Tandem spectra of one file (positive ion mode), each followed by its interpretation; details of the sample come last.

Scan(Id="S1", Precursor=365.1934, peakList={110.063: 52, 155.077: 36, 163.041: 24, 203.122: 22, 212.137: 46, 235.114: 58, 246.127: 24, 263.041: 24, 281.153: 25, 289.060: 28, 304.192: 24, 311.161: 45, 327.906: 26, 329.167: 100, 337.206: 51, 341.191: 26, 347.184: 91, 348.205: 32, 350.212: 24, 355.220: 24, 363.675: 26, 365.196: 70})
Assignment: Precursor loses 3 H2O to 311.161. No formula scored well. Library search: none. It comes off at 83 s.

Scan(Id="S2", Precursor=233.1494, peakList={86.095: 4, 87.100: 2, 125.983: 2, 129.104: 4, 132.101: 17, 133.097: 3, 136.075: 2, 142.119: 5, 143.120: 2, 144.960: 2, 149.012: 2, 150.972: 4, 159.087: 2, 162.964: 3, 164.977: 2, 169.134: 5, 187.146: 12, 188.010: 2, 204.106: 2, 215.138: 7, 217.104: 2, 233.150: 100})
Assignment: Ion C10H21N2O4+, likely [M+H]+ of C10H20N2O4; structure open. It comes off at 89 s.

Scan(Id="S3", Precursor=189.1231, peakList={75.051: 2, 86.094: 29, 118.085: 3, 125.057: 3, 125.987: 4, 128.985: 2, 130.083: 2, 130.962: 2, 132.101: (41, "C6H14NO2+ (loss of C2H3NO)"), 133.109: 3, 137.026: 3, 143.037: 3, 143.072: 4, 143.118: (82, "C7H15N2O+ (loss of CH2O2)"), 143.995: 4, 144.119: 10, 149.051: 2, 155.103: 3, 158.004: 2, 164.952: 2, 171.112: (6, "C8H15N2O2+ (loss of H2O)"), 189.123: (100, "precursor")})
Assignment: [M+H]+ of C8H16N2O3; probably Gly-Leu, CC(C)CC(NC(=O)CN)C(=O)O or a near isomer. Likely class: Carboxylic acids and derivatives. This scan alone may not settle the call. It comes off at 80 s.
Structure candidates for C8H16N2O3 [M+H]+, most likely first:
- Gly-Leu, CC(C)CC(NC(=O)CN)C(=O)O: 0.76
- Gly-Ile, CCC(C)C(NC(=O)CN)C(=O)O: 0.03
- other: 0.21

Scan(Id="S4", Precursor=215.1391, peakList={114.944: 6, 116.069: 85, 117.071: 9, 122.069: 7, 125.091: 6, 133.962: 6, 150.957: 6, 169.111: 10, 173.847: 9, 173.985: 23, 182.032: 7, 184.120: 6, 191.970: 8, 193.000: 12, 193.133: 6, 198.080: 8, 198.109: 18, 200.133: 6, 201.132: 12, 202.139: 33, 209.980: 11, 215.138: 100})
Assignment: Ion formula C10H19N2O3+; adduct and structure open. This scan alone may not settle the call. Much of the strong signal is not assigned to this ion. It comes off at 85 s.

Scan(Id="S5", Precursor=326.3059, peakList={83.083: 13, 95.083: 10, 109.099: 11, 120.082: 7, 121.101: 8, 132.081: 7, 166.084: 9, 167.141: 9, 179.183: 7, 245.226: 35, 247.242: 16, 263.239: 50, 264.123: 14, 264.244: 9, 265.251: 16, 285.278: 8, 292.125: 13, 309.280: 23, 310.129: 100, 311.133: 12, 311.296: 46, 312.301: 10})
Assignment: Ion formula C20H40NO2+; adduct and structure open. This scan alone may not settle the call. It comes off at 83 s.

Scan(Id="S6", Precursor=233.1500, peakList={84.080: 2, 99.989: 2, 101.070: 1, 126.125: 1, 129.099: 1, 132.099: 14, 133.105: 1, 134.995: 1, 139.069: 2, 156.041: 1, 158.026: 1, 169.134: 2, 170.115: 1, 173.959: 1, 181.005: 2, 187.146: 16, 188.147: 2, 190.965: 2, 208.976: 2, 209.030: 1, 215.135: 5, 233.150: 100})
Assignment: Precursor loses CH2O2 + H2O to 169.134. By mass alone: 101.070 C4H9N2O+, 84.080 C5H10N+. No formula scored well. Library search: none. It comes off at 82 s.

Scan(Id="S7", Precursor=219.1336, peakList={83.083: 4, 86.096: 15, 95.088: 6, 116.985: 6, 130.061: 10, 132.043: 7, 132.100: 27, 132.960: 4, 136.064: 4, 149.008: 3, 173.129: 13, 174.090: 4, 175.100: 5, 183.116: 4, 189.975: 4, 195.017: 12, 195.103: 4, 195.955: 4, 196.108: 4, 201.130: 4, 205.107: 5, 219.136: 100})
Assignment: Precursor loses CH2O2 to 173.129. By mass alone: 86.096 C5H12N+. No formula scored well. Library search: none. It comes off at 85 s.

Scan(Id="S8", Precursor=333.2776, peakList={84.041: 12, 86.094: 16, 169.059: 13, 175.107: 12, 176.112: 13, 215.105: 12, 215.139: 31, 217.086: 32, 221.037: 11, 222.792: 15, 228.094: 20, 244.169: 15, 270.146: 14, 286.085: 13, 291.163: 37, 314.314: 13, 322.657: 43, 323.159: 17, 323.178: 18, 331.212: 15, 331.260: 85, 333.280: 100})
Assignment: No formula scored well. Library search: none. It comes off at 89 s.

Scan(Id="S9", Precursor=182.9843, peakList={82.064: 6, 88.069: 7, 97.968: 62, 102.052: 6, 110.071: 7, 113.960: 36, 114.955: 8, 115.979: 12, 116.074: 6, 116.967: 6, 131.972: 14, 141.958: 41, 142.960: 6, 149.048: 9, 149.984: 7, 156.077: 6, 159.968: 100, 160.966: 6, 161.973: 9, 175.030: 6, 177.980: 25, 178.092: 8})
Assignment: Likely inorganic or metal-containing ion. It comes off at 87 s.

Scan(Id="S10", Precursor=267.1335, peakList={93.069: (6, "C7H9+ (loss of C6H10N2O4)"), 97.091: 4, 99.044: (5, "C5H7O2+ (loss of C8H12N2O2)"), 111.109: 5, 112.026: 6, 120.079: 76, 123.113: 4, 135.031: 6, 136.111: 4, 148.894: 4, 152.020: 6, 152.057: (100, "C7H8N2O2+•"), 153.015: 5, 153.054: (22, "C8H9O3+ (loss of C5H10N2O)"), 158.876: 5, 163.149: 4, 174.882: 5, 177.013: 4, 226.949: 4, 227.131: 5, 230.123: 5, 267.135: (35, "precursor")})
Assignment: Ion C13H19N2O4+, likely [M+H]+ of C13H18N2O4; structure open. This scan alone may not settle the call. It comes off at 86 s.

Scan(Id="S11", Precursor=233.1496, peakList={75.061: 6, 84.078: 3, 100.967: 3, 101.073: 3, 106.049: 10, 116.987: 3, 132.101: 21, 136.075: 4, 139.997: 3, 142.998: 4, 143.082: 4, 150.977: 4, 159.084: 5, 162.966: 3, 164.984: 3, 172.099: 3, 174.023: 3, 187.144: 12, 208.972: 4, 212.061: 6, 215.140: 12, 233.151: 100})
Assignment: Precursor loses CH2O2 to 187.144. By mass alone: 106.049 C3H8NO3+. No formula scored well. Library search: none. It comes off at 81 s.

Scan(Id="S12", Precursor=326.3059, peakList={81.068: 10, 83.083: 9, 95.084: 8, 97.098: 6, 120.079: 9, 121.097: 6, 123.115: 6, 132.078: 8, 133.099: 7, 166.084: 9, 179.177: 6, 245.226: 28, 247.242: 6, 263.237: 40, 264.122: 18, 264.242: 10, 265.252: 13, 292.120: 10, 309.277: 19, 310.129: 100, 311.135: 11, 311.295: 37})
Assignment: Tentative composition C20H40NO2+. This scan alone may not settle the call. Much of the strong signal is not assigned to this ion. It comes off at 84 s.

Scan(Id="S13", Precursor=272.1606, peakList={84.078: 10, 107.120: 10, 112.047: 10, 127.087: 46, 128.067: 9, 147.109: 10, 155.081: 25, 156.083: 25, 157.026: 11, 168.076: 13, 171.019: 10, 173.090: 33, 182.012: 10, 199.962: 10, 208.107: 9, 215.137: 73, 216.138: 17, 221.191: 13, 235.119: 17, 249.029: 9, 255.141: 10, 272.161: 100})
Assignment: No formula scored well. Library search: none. It comes off at 89 s.

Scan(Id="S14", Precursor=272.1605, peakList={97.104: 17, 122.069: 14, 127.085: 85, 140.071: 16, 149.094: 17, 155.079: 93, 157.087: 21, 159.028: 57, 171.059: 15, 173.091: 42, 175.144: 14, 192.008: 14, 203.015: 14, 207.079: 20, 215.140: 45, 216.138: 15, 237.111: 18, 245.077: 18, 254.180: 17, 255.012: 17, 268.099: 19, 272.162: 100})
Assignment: By mass alone: 173.091 C7H13N2O3+. No formula scored well. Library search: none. It comes off at 86 s.

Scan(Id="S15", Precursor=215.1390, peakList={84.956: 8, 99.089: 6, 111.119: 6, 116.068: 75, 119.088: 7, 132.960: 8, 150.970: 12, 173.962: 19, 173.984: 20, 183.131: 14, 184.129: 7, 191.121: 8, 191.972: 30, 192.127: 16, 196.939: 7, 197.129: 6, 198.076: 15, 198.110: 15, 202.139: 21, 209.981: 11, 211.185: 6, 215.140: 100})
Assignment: Tentative composition C10H19N2O3+. Much of the strong signal is not assigned to this ion. It comes off at 86 s.

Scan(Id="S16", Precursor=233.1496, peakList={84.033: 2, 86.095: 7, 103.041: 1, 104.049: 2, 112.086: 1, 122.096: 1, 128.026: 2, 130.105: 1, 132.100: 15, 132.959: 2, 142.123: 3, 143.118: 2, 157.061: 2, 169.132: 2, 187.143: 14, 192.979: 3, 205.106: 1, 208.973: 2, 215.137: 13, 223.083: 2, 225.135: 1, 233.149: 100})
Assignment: Ion C10H21N2O4+, likely [M+H]+ of C10H20N2O4; structure open. It comes off at 88 s.

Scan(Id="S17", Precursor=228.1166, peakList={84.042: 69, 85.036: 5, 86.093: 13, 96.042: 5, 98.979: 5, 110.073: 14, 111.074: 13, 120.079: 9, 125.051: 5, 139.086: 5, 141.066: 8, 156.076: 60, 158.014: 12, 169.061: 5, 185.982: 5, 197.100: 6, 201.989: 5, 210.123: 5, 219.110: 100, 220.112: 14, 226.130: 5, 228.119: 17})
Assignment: No formula scored well. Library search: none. It comes off at 90 s.

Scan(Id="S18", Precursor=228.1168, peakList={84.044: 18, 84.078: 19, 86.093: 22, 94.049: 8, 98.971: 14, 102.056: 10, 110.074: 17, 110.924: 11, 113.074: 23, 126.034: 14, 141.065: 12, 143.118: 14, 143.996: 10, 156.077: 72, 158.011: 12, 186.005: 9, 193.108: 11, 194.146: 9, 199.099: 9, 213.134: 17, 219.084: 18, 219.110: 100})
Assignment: By mass alone: 143.118 C7H15N2O+, 84.044 C4H6NO+. No formula scored well. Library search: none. It comes off at 88 s.

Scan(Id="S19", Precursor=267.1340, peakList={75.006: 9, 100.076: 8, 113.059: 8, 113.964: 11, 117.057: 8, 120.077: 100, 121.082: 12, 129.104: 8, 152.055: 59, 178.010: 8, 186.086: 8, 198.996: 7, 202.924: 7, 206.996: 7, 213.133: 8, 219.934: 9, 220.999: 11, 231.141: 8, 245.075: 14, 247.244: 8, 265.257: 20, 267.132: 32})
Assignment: Tentative composition C13H19N2O4+. This scan alone may not settle the call. It comes off at 88 s.

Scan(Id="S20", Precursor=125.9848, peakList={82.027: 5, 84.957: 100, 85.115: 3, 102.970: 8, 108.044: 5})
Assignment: Likely inorganic or metal-containing ion. This scan alone may not settle the call. It comes off at 83 s.

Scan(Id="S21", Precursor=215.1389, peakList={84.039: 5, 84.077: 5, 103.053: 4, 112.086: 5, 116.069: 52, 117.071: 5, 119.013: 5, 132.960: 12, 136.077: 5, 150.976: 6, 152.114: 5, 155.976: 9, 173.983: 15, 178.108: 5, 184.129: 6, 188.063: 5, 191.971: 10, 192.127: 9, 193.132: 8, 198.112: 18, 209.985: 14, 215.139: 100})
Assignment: Tentative composition C10H19N2O3+. It comes off at 87 s.

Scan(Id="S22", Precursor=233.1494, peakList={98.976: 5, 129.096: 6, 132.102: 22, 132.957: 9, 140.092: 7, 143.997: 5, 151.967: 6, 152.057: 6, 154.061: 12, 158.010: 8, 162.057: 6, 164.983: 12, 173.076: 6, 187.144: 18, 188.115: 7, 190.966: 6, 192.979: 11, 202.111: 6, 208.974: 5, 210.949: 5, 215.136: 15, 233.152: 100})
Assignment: Precursor loses CH2O2 to 187.144. By mass alone: 140.092 C5H10N5+. No formula scored well. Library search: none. It comes off at 80 s.

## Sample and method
Sample origin: Mus musculus
Acquired on: maXis
Preparation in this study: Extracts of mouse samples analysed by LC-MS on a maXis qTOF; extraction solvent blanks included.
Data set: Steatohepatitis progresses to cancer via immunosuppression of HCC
Keywords: HCC, NAFLD, NASH
Repository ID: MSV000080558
